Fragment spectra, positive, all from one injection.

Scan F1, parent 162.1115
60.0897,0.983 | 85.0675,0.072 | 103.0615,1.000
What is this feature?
Tentative composition C7H16NO3+. A better scan would help confirm this. (p = 0.85). Elutes at 119 s.

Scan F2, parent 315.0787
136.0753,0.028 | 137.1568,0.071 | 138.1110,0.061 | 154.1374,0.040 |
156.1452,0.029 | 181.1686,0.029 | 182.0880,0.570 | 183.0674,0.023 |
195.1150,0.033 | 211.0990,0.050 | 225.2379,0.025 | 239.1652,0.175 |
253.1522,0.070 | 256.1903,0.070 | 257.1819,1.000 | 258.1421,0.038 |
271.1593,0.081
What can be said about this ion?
Composition C10H16N2NaO8+; not identified further. A better scan would help confirm this. Much of the strong signal is not assigned to this ion. Elutes at 119 s.

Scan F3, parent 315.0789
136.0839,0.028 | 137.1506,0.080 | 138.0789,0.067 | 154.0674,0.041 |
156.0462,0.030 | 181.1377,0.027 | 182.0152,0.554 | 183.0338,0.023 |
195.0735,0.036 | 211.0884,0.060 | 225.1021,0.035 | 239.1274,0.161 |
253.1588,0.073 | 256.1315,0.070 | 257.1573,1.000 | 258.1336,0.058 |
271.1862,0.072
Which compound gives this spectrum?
Composition C10H16N2NaO8+; not identified further. A better scan would help confirm this. Much of the strong signal is not assigned to this ion. Elutes at 120 s.

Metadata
Species: Homo sapiens
Mass spectrometer: LTQ Orbitrap Velos (Thermo Scientific)
Study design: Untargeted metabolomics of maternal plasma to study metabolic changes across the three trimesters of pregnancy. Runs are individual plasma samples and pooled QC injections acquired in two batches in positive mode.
This injection: material: maternal plasma
Title: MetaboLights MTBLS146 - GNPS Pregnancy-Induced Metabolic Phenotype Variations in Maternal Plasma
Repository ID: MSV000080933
